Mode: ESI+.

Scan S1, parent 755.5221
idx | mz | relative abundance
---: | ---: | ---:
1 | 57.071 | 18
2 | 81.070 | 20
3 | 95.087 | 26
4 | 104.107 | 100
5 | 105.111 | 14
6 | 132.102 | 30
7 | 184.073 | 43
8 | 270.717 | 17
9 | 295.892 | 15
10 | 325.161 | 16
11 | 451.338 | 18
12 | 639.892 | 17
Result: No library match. No confident formula. Small ions: 104.107 C5H14NO+, 81.070 C6H9+. Commonly read as 104.107 (choline), though other structures fit. Elutes at 17.9 min.

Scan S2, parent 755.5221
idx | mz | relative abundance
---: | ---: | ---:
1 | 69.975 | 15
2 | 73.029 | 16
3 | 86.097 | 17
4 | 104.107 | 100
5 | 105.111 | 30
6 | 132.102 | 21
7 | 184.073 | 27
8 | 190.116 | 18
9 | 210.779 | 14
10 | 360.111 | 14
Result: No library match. No confident formula. Small ions: 104.107 C5H14NO+, 86.097 C5H12N+. Commonly read as 104.107 (choline), though other structures fit. Elutes at 18.0 min.

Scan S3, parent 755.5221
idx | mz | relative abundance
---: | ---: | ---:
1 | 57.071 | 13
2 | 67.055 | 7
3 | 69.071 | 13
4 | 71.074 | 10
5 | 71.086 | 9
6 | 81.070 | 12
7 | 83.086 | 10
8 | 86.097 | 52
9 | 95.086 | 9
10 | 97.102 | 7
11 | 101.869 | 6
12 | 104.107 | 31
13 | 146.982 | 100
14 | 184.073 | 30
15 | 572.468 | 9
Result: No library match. No confident formula. Small ions: 104.107 C5H14NO+, 97.102 C7H13+, 95.086 C7H11+, 86.097 C5H12N+, 83.086 C6H11+, 81.070 C6H9+, 69.071 C5H9+, 67.055 C5H7+. Commonly read as 104.107 (choline), though other structures fit. Elutes at 18.2 min.

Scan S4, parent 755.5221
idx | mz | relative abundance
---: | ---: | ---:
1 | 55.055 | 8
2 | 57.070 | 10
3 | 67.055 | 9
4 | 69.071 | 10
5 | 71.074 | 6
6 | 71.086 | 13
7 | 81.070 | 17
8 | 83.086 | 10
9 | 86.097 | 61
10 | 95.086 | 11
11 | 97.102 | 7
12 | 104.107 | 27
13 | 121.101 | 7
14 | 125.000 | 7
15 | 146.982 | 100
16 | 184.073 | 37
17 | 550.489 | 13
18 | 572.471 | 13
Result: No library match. No confident formula. Small ions: 104.107 C5H14NO+, 97.102 C7H13+, 95.086 C7H11+, 86.097 C5H12N+, 83.086 C6H11+, 81.070 C6H9+, 71.086 C5H11+, 69.071 C5H9+, 57.070 C4H9+. Commonly read as 104.107 (choline), though other structures fit. Elutes at 18.2 min.

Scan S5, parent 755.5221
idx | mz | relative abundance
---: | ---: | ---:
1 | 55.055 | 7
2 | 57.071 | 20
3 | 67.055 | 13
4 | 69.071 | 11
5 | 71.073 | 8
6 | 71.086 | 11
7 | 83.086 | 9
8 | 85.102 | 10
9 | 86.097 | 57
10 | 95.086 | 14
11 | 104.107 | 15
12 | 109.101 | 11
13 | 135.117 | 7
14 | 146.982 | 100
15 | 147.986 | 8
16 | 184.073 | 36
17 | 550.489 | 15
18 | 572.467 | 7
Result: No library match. No confident formula. Small ions: 109.101 C8H13+, 104.107 C5H14NO+, 95.086 C7H11+, 86.097 C5H12N+, 85.102 C6H13+, 83.086 C6H11+, 71.086 C5H11+, 69.071 C5H9+. Elutes at 18.2 min.

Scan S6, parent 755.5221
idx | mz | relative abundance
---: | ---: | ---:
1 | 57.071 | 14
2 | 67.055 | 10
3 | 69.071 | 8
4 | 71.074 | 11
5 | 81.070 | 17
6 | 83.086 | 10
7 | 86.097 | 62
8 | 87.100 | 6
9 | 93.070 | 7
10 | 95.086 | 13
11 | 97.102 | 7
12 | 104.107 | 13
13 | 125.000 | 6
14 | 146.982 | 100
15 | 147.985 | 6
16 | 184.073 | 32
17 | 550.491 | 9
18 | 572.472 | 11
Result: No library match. No confident formula. Small ions: 104.107 C5H14NO+, 97.102 C7H13+, 95.086 C7H11+, 93.070 C7H9+, 86.097 C5H12N+, 83.086 C6H11+, 81.070 C6H9+. Elutes at 18.2 min.

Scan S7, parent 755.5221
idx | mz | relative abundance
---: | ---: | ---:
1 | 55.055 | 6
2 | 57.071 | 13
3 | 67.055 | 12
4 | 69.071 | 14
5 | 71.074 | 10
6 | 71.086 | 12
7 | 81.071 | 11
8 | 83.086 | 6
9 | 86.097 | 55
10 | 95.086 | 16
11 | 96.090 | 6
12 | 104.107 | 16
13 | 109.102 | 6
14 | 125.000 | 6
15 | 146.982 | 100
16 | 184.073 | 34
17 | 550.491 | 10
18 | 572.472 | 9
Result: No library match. No confident formula. Small ions: 109.102 C8H13+, 104.107 C5H14NO+, 95.086 C7H11+, 86.097 C5H12N+, 83.086 C6H11+, 81.071 C6H9+, 69.071 C5H9+. Commonly read as 104.107 (choline), though other structures fit. Elutes at 18.2 min.

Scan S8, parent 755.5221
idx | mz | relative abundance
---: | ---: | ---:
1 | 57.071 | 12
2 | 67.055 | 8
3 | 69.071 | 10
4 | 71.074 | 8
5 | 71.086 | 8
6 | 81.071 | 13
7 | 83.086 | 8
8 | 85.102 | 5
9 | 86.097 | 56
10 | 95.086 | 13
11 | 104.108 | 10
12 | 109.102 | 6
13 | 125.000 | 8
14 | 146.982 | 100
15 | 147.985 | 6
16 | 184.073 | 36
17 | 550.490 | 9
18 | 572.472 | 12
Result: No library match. No confident formula. Small ions: 109.102 C8H13+, 104.108 C5H14NO+, 95.086 C7H11+, 86.097 C5H12N+, 85.102 C6H13+, 83.086 C6H11+, 81.071 C6H9+, 71.086 C5H11+. Elutes at 18.2 min.

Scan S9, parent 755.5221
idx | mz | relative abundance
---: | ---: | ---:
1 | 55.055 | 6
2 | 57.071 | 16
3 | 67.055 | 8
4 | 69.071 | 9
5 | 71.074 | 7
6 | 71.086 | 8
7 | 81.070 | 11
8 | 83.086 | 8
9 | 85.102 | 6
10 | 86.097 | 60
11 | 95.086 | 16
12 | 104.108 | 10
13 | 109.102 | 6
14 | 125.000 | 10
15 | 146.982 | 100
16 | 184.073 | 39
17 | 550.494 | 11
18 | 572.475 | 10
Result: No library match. No confident formula. Small ions: 109.102 C8H13+, 104.108 C5H14NO+, 95.086 C7H11+, 86.097 C5H12N+, 85.102 C6H13+, 83.086 C6H11+, 81.070 C6H9+, 71.086 C5H11+, 67.055 C5H7+. Elutes at 18.2 min.

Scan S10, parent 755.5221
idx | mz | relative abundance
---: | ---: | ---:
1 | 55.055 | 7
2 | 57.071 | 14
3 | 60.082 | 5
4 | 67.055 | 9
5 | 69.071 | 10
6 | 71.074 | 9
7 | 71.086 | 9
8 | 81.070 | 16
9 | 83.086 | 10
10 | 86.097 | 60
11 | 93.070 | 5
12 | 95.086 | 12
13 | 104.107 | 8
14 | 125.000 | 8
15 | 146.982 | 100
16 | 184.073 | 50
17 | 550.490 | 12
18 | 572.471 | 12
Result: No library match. No confident formula. Small ions: 104.107 C5H14NO+, 95.086 C7H11+, 93.070 C7H9+, 86.097 C5H12N+, 83.086 C6H11+, 81.070 C6H9+, 71.086 C5H11+, 69.071 C5H9+. Elutes at 18.3 min.

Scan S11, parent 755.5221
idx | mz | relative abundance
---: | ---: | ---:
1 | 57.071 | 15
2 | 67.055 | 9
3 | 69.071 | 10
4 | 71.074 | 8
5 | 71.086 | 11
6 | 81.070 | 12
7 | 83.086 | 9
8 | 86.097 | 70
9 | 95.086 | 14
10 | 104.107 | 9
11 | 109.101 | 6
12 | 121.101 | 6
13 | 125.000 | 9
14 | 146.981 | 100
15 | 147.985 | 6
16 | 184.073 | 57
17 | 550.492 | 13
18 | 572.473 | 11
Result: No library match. No confident formula. Small ions: 109.101 C8H13+, 104.107 C5H14NO+, 95.086 C7H11+, 86.097 C5H12N+, 83.086 C6H11+, 81.070 C6H9+, 71.086 C5H11+, 67.055 C5H7+. Elutes at 18.3 min.

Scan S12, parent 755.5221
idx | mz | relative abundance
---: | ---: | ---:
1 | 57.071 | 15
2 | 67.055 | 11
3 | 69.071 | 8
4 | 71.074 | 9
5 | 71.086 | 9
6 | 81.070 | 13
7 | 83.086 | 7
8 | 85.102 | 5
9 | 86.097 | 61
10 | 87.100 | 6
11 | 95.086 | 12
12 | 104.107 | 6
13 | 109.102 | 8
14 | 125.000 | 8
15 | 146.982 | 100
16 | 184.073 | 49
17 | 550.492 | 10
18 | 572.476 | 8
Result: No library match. No confident formula. Small ions: 109.102 C8H13+, 104.107 C5H14NO+, 95.086 C7H11+, 86.097 C5H12N+, 85.102 C6H13+, 83.086 C6H11+, 81.070 C6H9+, 71.086 C5H11+, 69.071 C5H9+, 67.055 C5H7+. Elutes at 18.3 min.

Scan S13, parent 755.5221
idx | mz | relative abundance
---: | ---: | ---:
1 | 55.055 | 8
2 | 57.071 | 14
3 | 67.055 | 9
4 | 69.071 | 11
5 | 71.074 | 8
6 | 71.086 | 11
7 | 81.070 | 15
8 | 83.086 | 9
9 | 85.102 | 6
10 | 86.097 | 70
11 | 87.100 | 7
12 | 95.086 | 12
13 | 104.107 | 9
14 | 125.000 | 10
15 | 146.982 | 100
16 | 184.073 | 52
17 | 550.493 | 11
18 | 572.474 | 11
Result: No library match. No confident formula. Small ions: 104.107 C5H14NO+, 95.086 C7H11+, 86.097 C5H12N+, 85.102 C6H13+, 83.086 C6H11+, 81.070 C6H9+, 69.071 C5H9+. Elutes at 18.3 min.

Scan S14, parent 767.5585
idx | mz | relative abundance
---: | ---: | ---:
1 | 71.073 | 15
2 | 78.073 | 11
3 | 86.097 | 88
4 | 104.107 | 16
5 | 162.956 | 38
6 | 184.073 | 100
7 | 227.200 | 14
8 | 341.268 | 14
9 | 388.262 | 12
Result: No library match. No confident formula. Small ions: 104.107 C5H14NO+, 86.097 C5H12N+. Commonly read as 104.107 (choline), though other structures fit. Elutes at 18.3 min.

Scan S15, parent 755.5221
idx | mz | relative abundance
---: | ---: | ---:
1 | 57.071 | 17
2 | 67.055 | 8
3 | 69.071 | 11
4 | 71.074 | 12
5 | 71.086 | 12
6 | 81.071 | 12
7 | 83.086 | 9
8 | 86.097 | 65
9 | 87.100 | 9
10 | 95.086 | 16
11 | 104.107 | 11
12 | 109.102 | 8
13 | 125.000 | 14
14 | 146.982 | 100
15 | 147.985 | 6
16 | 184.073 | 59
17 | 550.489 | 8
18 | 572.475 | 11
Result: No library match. No confident formula. Small ions: 109.102 C8H13+, 104.107 C5H14NO+, 95.086 C7H11+, 86.097 C5H12N+, 83.086 C6H11+, 81.071 C6H9+, 71.086 C5H11+, 69.071 C5H9+. Elutes at 18.3 min.

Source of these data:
Organism: Homo sapiens
Mass spectrometer: Q Exactive Plus
Run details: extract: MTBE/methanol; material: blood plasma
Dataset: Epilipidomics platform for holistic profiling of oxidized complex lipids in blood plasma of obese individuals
